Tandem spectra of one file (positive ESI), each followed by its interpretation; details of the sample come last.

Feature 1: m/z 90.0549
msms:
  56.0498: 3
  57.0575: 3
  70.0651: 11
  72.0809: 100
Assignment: Ion formula C3H8NO2+; adduct and structure open. Much of the strong signal is not assigned to this ion. The spectrum may be mixed. It comes off at 32.3 min. CE 53.

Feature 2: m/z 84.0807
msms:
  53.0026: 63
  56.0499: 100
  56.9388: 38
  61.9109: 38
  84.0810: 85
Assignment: Ion C5H10N+, likely [M+H]+ of C5H9N; structure open. The spectrum may be mixed. It comes off at 32.3 min. CE 53.

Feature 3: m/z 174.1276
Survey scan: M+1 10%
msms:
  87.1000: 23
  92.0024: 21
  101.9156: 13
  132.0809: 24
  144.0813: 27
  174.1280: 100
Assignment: Ion C12H16N+, likely [M+H]+ of C12H15N; structure open. It comes off at 32.2 min. CE 53.

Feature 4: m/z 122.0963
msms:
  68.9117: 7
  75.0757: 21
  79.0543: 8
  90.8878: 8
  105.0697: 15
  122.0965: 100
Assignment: Ion formula C8H12N+; adduct and structure open. The spectrum may be mixed. It comes off at 32.0 min. CE 53.

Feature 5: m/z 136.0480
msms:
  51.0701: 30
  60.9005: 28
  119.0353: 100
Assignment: Ion formula C4H7N3NaO+; adduct and structure open. This ion alone may not settle the call. The spectrum may be mixed. It comes off at 32.1 min. CE 53.

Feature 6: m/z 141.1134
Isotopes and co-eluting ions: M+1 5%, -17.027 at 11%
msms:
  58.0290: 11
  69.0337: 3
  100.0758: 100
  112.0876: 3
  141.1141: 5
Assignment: Best ion formula, uncertain: C6H13N4+. It comes off at 32.2 min. CE 53.

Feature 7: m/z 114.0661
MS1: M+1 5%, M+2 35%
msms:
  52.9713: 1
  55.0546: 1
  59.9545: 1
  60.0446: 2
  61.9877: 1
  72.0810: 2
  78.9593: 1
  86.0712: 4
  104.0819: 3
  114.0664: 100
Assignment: Tentatively Creatinine, CN1CC(=O)NC1=N or a related isomer (C4H7N3O, [M+H]+). It comes off at 32.1 min. CE 53.

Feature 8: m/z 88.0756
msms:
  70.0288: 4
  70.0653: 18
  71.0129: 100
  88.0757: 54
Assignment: Ion formula C4H10NO+; adduct and structure open. This scan alone may not settle the call. Much of the strong signal is not assigned to this ion. The spectrum may be mixed. It comes off at 32.3 min. CE 53.

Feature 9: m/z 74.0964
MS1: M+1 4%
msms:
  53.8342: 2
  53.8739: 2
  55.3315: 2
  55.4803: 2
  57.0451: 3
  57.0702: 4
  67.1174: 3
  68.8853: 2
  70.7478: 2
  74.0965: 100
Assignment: Ion formula C4H12N+; adduct and structure open. It comes off at 32.2 min. CE 53.

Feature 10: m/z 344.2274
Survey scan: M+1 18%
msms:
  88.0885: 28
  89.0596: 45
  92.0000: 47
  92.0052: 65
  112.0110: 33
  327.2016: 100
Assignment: [M+NH4]+ of C14H30O8; best candidate, uncertain: heptaethylene glycol, OCCOCCOCCOCCOCCOCCOCCO. It comes off at 32.3 min. CE 53.
Candidates for C14H30O8 [M+NH4]+, with the chance of each: heptaethylene glycol, OCCOCCOCCOCCOCCOCCOCCO, p=0.57; something else, p=0.43
Peak formulas, by exact mass: 327.2016 = C14H31O8+ (loss of NH3); 89.0596 = C4H9O2+

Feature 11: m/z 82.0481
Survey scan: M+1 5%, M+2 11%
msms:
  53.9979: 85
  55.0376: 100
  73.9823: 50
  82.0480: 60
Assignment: Ion formula C4H5N2+; adduct and structure open. What was isolated is the M+1 isotope of that ion. It comes off at 32.2 min. CE 53.

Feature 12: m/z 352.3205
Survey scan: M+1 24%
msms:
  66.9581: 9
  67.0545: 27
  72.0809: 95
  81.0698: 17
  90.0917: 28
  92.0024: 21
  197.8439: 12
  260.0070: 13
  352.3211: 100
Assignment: Tentatively 2-(dimethylamino)ethyl (9Z,12Z)-octadeca-9,12-dienoate, CCCCCC=CCC=CCCCCCCCC(=O)OCCN(C)C or a related isomer (C22H41NO2, [M+H]+). It comes off at 32.1 min. CE 53.
Candidates for C22H41NO2 [M+H]+, with the chance of each: 2-(dimethylamino)ethyl (9Z,12Z)-octadeca-9,12-dienoate, CCCCCC=CCC=CCCCCCCCC(=O)OCCN(C)C, p=0.51; N-(1-hydroxybutan-2-yl)octadeca-9,12-dienamide, CCCCCC=CCC=CCCCCCCCC(=O)NC(CC)CO, p=0.05; something else, p=0.44
Peak formulas, by exact mass: 352.3211 = precursor; 90.0917 = C4H12NO+; 81.0698 = C6H9+; 72.0809 = C4H10N+; 67.0545 = C5H7+

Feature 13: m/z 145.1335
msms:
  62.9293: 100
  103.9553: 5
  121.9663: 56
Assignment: Ion formula C7H17N2O+; adduct and structure open. This ion alone may not settle the call. Much of the strong signal is not assigned to this ion. The spectrum may be mixed. It comes off at 32.2 min. CE 53.

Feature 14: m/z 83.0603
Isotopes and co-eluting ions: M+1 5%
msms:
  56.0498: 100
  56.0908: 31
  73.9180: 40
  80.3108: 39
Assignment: Ion formula C4H7N2+; adduct and structure open. This scan alone may not settle the call. Much of the strong signal is not assigned to this ion. It comes off at 32.1 min. CE 53.

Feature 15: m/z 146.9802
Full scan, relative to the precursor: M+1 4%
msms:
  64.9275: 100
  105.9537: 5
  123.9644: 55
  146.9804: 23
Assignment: Reads as inorganic or metal-containing ion. It comes off at 32.3 min. CE 53.

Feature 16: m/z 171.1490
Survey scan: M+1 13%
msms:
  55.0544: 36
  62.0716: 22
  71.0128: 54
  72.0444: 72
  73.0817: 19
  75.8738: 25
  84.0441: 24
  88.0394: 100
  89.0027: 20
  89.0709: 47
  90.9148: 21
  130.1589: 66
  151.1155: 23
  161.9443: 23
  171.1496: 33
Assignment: Ion formula C9H19N2O+; adduct and structure open. This scan alone may not settle the call. Much of the strong signal is not assigned to this ion. It comes off at 32.2 min. CE 53.

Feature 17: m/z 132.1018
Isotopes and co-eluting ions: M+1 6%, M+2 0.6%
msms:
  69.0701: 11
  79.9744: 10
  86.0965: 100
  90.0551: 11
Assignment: Tentatively Leucine, CC(C)CC(N)C(=O)O or a related isomer (C6H13NO2, [M+H]+). Likely class: Carboxylic acids and derivatives. It comes off at 32.1 min. CE 53.
Candidates for C6H13NO2 [M+H]+, with the chance of each: Leucine, CC(C)CC(N)C(=O)O, p=0.39; Isoleucine, CCC(C)C(N)C(=O)O, p=0.10; something else, p=0.51
Peak formulas, by exact mass: 90.0551 = C3H8NO2+ (loss of C3H6); 86.0965 = C5H12N+ (loss of CH2O2); 69.0701 = C5H9+ (loss of CH5NO2)

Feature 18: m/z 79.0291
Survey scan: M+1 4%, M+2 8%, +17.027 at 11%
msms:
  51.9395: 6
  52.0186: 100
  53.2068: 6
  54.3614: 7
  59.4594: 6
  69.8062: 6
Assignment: Ion C4H3N2+, likely [M+H]+ of C4H2N2; structure open. This scan alone may not settle the call. It comes off at 32.3 min. CE 53.
Candidates for C4H2N2 [M+H]+, with the chance of each: fumaronitrile, N#CC=CC#N, p=0.38; 2-methylidenepropanedinitrile, C=C(C#N)C#N, p=0.05; something else, p=0.57
Peak formulas, by exact mass: 52.0186 = C3H2N+ (loss of HCN)

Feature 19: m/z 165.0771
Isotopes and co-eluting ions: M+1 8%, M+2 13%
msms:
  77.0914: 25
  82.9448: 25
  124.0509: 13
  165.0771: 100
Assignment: Ion formula C7H9N4O+; adduct and structure open. This scan alone may not settle the call. It comes off at 32.1 min. CE 53.

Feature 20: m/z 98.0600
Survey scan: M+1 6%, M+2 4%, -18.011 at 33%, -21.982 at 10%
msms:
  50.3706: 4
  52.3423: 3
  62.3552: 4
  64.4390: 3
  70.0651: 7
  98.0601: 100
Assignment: Ion formula C5H8NO+; adduct and structure open. This scan alone may not settle the call. It comes off at 32.1 min. CE 53.

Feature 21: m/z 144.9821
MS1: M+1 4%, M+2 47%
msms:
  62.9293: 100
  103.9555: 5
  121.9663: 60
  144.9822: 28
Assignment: Reads as inorganic or metal-containing ion. It comes off at 32.2 min. CE 53.

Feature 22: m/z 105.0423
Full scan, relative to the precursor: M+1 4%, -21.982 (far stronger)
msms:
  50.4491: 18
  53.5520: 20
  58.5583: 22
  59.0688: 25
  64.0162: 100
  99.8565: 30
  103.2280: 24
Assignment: Best ion formula, uncertain: C4H6N2Na+. Much of the strong signal is not assigned to this ion. It comes off at 32.1 min. CE 53.

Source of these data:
Instrument: Thermo Q Exactive Orbitrap
Study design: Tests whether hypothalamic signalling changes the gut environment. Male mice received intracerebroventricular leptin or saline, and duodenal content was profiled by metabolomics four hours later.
Run type: pooled QC
Sample: chromatography: HILIC; Merck SeQuant ZIC-HILIC (150 x 2.1 mm, 5 µm); sample source: Quality Control; material: Duodenum
Project: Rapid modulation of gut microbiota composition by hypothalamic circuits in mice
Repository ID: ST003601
